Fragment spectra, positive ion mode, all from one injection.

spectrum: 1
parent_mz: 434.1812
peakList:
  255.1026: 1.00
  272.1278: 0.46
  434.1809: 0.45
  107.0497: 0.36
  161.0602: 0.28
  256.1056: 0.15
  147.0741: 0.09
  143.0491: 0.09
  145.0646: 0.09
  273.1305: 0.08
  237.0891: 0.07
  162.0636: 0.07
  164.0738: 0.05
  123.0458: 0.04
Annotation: Tentatively OCC1OC(Oc2ccc(CC3NCCc4cc(O)c(O)cc43)cc2)C(O)C(O)C1O or a related isomer (C22H27NO8, [M+H]+). Class: Isoquinolines and derivatives. Confidence 0.51. Observed at 0.6 min.
Structure candidates for C22H27NO8 [M+H]+, most likely first: OCC1OC(Oc2ccc(CC3NCCc4cc(O)c(O)cc43)cc2)C(O)C(O)C1O 0.51; none of these 0.49
Assigned peaks: 107.0497 C7H7O+; 143.0491 C10H7O+; 145.0646 C10H9O+; 161.0602 C10H9O2+; 255.1026 C16H15O3+; 272.1278 C16H18NO3+; 434.1809 C22H28NO8+ precursor

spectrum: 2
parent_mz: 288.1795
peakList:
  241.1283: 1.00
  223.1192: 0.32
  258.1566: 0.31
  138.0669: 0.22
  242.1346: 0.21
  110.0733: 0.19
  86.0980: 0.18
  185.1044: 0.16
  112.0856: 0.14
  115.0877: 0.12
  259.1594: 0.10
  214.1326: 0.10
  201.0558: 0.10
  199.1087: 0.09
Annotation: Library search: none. Formula: undetermined. By mass alone: 115.0877 C5H11N2O+. Observed at 0.8 min.

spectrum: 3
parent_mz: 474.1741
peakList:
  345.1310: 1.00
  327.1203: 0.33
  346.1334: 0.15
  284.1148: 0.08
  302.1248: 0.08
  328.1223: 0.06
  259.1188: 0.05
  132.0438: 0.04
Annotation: [M+H]+ of C20H23N7O7, probably Folinic acid, Nc1nc(=O)c2c([nH]1)NCC(CNc1ccc(C(=O)NC(CCC(=O)O)C(=O)O)cc1)N2C=O. Class: Carboxylic acids and derivatives. Confidence 0.75. Observed at 1.0 min.
Structure candidates for C20H23N7O7 [M+H]+, most likely first: Folinic acid, Nc1nc(=O)c2c([nH]1)NCC(CNc1ccc(C(=O)NC(CCC(=O)O)C(=O)O)cc1)N2C=O 0.75; CN1C(=O)c2nc(N)nc(=O)n2CC1CNc1ccc(C(=O)NC(CCC(=O)O)C(=O)O)cc1 0.05; 10-Formyltetrahydrofolate, Nc1nc2c(c(=O)[nH]1)NC(CN(C=O)c1ccc(C(=O)NC(CCC(=O)O)C(=O)O)cc1)CN2 0.03; none of these 0.17
Assigned peaks: 345.1310 C15H17N6O4+

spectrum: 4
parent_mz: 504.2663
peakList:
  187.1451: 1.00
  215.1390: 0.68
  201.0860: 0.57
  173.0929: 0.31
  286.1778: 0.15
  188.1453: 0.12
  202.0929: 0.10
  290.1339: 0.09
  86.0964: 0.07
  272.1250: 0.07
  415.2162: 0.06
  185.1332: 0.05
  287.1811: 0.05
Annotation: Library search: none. Formula: undetermined. By mass alone: 173.0929 C7H13N2O3+, 86.0964 C5H12N+. Observed at 1.2 min.

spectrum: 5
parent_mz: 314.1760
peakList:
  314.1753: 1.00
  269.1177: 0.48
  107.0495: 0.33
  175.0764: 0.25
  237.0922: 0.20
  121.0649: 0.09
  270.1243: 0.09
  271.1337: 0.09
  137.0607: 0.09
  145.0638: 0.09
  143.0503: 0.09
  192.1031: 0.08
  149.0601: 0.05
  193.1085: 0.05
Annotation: Tentatively Lotusine, COc1cc2c(cc1O)CC[N+](C)(C)C2Cc1ccc(O)cc1 or a related isomer (C19H24NO3, [M]+). Confidence 0.58. Observed at 1.7 min.
Assigned peaks: 107.0495 C7H7O+; 121.0649 C8H9O+; 137.0607 C8H9O2+; 143.0503 C10H7O+; 149.0601 C9H9O2+; 175.0764 C11H11O2+; 192.1031 C11H14NO2+; 237.0922 C16H13O2+; 269.1177 C17H17O3+; 271.1337 C17H19O3+; 314.1753 C19H24NO3+ precursor

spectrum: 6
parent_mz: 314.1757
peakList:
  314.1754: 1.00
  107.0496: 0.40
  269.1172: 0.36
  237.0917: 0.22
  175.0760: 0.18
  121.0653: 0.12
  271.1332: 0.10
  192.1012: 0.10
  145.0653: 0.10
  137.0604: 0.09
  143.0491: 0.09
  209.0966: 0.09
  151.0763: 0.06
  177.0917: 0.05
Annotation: Tentatively Lotusine, COc1cc2c(cc1O)CC[N+](C)(C)C2Cc1ccc(O)cc1 or a related isomer (C19H24NO3, [M]+). Class: Isoquinolines and derivatives. Confidence 0.58. Observed at 1.7 min.
Assigned peaks: 107.0496 C7H7O+; 121.0653 C8H9O+; 137.0604 C8H9O2+; 143.0491 C10H7O+; 145.0653 C10H9O+; 151.0763 C9H11O2+; 175.0760 C11H11O2+; 177.0917 C11H13O2+; 209.0966 C15H13O+; 237.0917 C16H13O2+; 269.1172 C17H17O3+; 271.1332 C17H19O3+; 314.1754 C19H24NO3+ precursor

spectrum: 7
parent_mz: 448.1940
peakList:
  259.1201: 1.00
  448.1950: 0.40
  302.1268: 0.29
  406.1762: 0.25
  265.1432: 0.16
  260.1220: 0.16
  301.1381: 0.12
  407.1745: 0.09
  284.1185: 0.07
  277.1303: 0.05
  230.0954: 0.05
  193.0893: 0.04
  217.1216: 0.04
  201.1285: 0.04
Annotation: Tentatively NC1=NC2NCC(CNc3ccc(C(=O)NC(CCC(=O)O)C(=O)O)cc3)NC2C(=O)N1 (C19H25N7O6, [M+H]+). Confidence 0.57. Observed at 1.9 min.
Structure candidates for C19H25N7O6 [M+H]+, most likely first: NC1=NC2NCC(CNc3ccc(C(=O)NC(CCC(=O)O)C(=O)O)cc3)NC2C(=O)N1 0.57; none of these 0.43
Assigned peaks: 201.1285 C14H17O+; 259.1201 C13H15N4O2+; 277.1303 C13H17N4O3+; 301.1381 C11H19N5O5+•; 302.1268 C14H16N5O3+; 448.1950 C19H26N7O6+ precursor

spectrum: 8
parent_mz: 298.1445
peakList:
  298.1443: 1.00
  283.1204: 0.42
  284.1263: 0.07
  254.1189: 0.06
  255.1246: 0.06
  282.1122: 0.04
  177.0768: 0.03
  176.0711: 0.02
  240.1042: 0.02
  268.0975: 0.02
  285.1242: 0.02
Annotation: Likely formula C18H19NO3 ([M+H]+, ion C18H20NO3+). Confidence 0.71. Observed at 2.3 min.
Structure candidates for C18H20NO3 [M]+, most likely first: COc1cc2c(cc1O)C(Cc1ccc(O)cc1)=[N+](C)CC2 0.18; COc1cc2c(cc1O)CC[N+](C)=C2Cc1ccc(O)cc1 0.08; none of these 0.74
Assigned peaks: 176.0711 C10H10NO2+; 254.1189 C16H16NO2+; 268.0975 C16H14NO3+; 282.1122 C17H16NO3+; 283.1204 C17H17NO3+•; 298.1443 C18H20NO3+ precursor

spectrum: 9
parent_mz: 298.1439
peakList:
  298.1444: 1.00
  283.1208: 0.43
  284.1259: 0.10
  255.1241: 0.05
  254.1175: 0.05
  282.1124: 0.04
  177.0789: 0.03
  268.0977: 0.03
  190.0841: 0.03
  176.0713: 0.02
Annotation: Likely formula C18H19NO3 ([M+H]+, ion C18H20NO3+). Confidence 0.71. Observed at 2.3 min.
Structure candidates for C18H20NO3 [M]+, most likely first: COc1cc2c(cc1O)C(Cc1ccc(O)cc1)=[N+](C)CC2 0.18; COc1cc2c(cc1O)CC[N+](C)=C2Cc1ccc(O)cc1 0.08; none of these 0.74
Assigned peaks: 176.0713 C10H10NO2+; 254.1175 C16H16NO2+; 268.0977 C16H14NO3+; 282.1124 C17H16NO3+; 283.1208 C17H17NO3+•; 298.1444 C18H20NO3+ precursor

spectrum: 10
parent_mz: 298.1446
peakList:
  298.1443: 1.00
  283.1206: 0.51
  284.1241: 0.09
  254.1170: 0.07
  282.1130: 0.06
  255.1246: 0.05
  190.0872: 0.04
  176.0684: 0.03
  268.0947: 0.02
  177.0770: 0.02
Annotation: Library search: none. Candidate ion formulas, none certain: C18H20NO3+ (44% of fragment height). The first would be C18H19NO3 as [M+H]+. If C18H20NO3+: fragments: 282.1130 C17H16NO3+, 190.0872 C11H12NO2+. Observed at 2.4 min.

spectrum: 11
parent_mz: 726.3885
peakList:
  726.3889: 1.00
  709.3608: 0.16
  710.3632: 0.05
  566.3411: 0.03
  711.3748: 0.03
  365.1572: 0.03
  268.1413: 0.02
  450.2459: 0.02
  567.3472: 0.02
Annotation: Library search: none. Candidate ion formulas, none certain: C41H60NO6S2+ (86% of fragment height). Observed at 2.4 min.

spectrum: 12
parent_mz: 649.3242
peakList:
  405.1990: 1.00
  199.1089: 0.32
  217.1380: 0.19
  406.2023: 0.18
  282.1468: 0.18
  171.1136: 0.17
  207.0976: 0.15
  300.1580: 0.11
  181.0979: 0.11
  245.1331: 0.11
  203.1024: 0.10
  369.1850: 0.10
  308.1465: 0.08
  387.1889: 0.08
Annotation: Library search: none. Formula: undetermined. By mass alone: 171.1136 C8H15N2O2+. Observed at 2.7 min.

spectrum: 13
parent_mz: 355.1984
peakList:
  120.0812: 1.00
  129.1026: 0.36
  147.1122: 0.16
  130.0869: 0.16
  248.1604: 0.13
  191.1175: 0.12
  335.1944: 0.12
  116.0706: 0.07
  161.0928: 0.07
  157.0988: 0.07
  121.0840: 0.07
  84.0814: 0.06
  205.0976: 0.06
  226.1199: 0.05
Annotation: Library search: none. Candidate ion formulas, none certain: C16H27N4O5+ (65% of fragment height). By mass alone: 161.0928 C6H13N2O3+, 130.0869 C6H12NO2+, 129.1026 C6H13N2O+, 120.0812 C8H10N+, 116.0706 C5H10NO2+, 84.0814 C5H10N+. Observed at 2.9 min.

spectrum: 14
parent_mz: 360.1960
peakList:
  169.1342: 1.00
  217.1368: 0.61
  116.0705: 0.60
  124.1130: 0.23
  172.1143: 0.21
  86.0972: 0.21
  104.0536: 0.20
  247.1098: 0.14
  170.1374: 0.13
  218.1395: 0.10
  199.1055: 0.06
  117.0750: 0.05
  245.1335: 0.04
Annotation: Likely formula C16H29N3O4S ([M+H]+, ion C16H30N3O4S+). Confidence 1.00. Observed at 2.9 min.
Structure candidates for C16H29N3O4S [M+H]+, most likely first: Leu-Met-Pro, CSCCC(NC(=O)C(N)CC(C)C)C(=O)N1CCCC1C(=O)O 0.13; none of these 0.87
Assigned peaks: 86.0972 C5H12N+; 104.0536 C4H10NS+; 116.0705 C5H10NO2+; 124.1130 C8H14N+; 169.1342 C9H17N2O+; 217.1368 C10H21N2OS+; 245.1335 C11H21N2O2S+

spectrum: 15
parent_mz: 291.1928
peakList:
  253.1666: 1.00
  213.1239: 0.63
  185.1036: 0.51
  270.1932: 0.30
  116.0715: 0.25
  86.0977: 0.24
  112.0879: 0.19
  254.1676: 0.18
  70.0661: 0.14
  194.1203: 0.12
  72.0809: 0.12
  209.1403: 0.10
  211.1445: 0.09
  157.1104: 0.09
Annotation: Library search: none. Formula: undetermined. By mass alone: 116.0715 C5H10NO2+, 72.0809 C4H10N+. Observed at 2.9 min.

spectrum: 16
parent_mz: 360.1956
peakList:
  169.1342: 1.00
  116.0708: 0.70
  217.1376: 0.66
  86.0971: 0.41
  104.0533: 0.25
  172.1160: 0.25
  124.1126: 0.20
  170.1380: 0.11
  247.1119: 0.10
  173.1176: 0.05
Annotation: Likely formula C16H29N3O4S ([M+H]+, ion C16H30N3O4S+). Confidence 1.00. Observed at 2.9 min.
Structure candidates for C16H29N3O4S [M+H]+, most likely first: Leu-Met-Pro, CSCCC(NC(=O)C(N)CC(C)C)C(=O)N1CCCC1C(=O)O 0.13; none of these 0.87
Assigned peaks: 86.0971 C5H12N+; 104.0533 C4H10NS+; 116.0708 C5H10NO2+; 124.1126 C8H14N+; 169.1342 C9H17N2O+; 172.1160 C9H18NS+; 217.1376 C10H21N2OS+; 247.1119 C10H19N2O3S+

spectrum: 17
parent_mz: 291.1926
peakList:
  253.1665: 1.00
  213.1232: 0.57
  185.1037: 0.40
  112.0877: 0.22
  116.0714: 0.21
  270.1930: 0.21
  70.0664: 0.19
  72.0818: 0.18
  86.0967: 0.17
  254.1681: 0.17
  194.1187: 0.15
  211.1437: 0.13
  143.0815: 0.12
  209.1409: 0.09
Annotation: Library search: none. Formula: undetermined. By mass alone: 143.0815 C6H11N2O2+, 116.0714 C5H10NO2+, 86.0967 C5H12N+. Observed at 3.0 min.

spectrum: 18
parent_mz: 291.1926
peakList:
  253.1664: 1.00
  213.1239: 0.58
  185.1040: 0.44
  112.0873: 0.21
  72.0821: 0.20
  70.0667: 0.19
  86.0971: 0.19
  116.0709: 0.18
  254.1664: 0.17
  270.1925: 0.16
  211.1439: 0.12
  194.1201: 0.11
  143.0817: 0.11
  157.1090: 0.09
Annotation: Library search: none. Formula: undetermined. By mass alone: 157.1090 C6H13N4O+, 143.0817 C6H11N2O2+, 116.0709 C5H10NO2+, 112.0873 C5H10N3+, 86.0971 C5H12N+. Observed at 3.0 min.

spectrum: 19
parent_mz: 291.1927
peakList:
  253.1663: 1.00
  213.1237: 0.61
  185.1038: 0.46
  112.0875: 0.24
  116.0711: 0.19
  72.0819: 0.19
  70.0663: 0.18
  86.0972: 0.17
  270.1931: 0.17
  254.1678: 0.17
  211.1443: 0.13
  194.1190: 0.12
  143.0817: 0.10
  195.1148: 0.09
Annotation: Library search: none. Formula: undetermined. By mass alone: 143.0817 C6H11N2O2+, 116.0711 C5H10NO2+, 112.0875 C5H10N3+, 86.0972 C5H12N+. Observed at 3.0 min.

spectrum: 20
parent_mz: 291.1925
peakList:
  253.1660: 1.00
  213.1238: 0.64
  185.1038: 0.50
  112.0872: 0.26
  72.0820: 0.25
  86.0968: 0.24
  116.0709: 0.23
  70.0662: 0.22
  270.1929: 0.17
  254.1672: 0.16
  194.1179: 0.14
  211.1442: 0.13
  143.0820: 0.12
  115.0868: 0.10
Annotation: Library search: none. Formula: undetermined. By mass alone: 143.0820 C6H11N2O2+, 116.0709 C5H10NO2+, 115.0868 C5H11N2O+, 112.0872 C5H10N3+, 86.0968 C5H12N+. Observed at 3.0 min.

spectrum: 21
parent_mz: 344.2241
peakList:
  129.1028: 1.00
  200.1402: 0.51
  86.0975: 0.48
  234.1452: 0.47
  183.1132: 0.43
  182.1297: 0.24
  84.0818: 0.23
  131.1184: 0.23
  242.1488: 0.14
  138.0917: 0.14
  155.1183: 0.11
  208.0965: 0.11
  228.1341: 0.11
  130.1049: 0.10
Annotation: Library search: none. Formula: undetermined. By mass alone: 138.0917 C8H12NO+, 131.1184 C6H15N2O+, 129.1028 C6H13N2O+, 86.0975 C5H12N+, 84.0818 C5H10N+. Observed at 3.1 min.

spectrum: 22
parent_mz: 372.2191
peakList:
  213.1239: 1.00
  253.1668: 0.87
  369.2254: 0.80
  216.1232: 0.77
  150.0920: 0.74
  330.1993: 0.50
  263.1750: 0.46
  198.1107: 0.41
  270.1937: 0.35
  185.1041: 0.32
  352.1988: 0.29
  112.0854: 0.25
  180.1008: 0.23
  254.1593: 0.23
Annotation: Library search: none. Formula: undetermined. By mass alone: 150.0920 C9H12NO+. Observed at 3.1 min.

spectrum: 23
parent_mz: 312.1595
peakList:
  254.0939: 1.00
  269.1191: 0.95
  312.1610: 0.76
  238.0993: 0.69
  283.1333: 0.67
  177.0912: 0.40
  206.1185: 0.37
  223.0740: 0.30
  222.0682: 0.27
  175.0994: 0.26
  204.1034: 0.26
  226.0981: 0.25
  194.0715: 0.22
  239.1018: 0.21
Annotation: Tentatively Pronuciferine, COc1cc2c3c(c1OC)C1(C=CC(=O)C=C1)CC3N(C)CC2 (C19H21NO3, [M+H]+). Confidence 0.58. Observed at 3.1 min.
Structure candidates for C19H21NO3 [M+H]+, most likely first: Pronuciferine, COc1cc2c3c(c1OC)C1(C=CC(=O)C=C1)CC3N(C)CC2 0.58; COc1cc2c(cc1OC)C1(Cc3ccccc3O1)CN(C)C2 0.08; none of these 0.34
Assigned peaks: 175.0994 C11H13NO+•; 177.0912 C11H13O2+; 204.1034 C12H14NO2+; 206.1185 C12H16NO2+; 222.0682 C15H10O2+•; 238.0993 C16H14O2+•; 254.0939 C16H14O3+•; 269.1191 C17H17O3+; 283.1333 C18H19O3+; 312.1610 C19H22NO3+ precursor

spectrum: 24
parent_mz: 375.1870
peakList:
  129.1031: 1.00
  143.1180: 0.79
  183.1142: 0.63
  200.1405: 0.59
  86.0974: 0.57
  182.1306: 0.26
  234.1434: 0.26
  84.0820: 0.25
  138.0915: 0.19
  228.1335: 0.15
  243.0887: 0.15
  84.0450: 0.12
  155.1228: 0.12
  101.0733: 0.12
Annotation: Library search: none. Formula: undetermined. By mass alone: 129.1031 C6H13N2O+, 86.0974 C5H12N+, 84.0450 C4H6NO+. Observed at 3.3 min.

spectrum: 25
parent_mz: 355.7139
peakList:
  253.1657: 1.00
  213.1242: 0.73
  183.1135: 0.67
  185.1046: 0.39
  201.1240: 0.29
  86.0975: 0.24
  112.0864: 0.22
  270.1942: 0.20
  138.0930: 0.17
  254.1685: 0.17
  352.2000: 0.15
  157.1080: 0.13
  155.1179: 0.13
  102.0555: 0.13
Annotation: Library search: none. Formula: undetermined. By mass alone: 102.0555 C4H8NO2+. Observed at 3.3 min.

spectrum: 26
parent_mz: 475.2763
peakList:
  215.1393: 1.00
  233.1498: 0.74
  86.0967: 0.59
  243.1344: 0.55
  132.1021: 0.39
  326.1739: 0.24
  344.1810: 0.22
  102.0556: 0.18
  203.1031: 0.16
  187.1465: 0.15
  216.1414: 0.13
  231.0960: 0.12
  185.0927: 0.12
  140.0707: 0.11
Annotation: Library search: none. Formula: undetermined. By mass alone: 102.0556 C4H8NO2+, 86.0967 C5H12N+. Observed at 3.4 min.

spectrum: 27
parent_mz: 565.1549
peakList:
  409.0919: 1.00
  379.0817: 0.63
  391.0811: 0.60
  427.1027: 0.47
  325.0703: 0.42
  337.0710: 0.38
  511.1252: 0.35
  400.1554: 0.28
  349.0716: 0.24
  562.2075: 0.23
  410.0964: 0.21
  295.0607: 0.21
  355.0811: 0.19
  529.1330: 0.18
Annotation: Ion formula C26H29O14+; adduct and structure open. This scan alone may not settle the call. Observed at 3.5 min.

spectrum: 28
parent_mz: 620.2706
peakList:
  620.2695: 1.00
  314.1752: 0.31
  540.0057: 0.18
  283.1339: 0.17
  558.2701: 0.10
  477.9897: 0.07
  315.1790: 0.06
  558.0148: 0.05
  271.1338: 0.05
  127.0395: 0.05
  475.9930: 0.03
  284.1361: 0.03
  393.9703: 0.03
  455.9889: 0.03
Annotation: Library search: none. Formula: undetermined. By mass alone: 127.0395 C6H7O3+. Observed at 3.5 min.

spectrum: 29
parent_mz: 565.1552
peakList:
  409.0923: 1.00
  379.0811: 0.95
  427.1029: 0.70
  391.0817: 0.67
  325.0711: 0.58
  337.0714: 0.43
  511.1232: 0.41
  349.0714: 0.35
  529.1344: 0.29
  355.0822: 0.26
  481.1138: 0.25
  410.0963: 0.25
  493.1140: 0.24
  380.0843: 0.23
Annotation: Ion formula C26H29O14+; adduct and structure open. Class: Flavonoids. Confidence 1.00. Observed at 3.5 min.
Assigned peaks: 325.0711 C18H13O6+; 337.0714 C19H13O6+; 355.0822 C19H15O7+; 427.1029 C22H19O9+; 481.1138 C25H21O10+; 493.1140 C26H21O10+; 511.1232 C26H23O11+; 529.1344 C26H25O12+

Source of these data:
Source given for the study: food metagenome
Acquired on: maXis
Material: food and beverage
Extract: ethanol
Method: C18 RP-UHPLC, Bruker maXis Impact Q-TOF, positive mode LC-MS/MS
Study: Global Foodomics dataset 3500
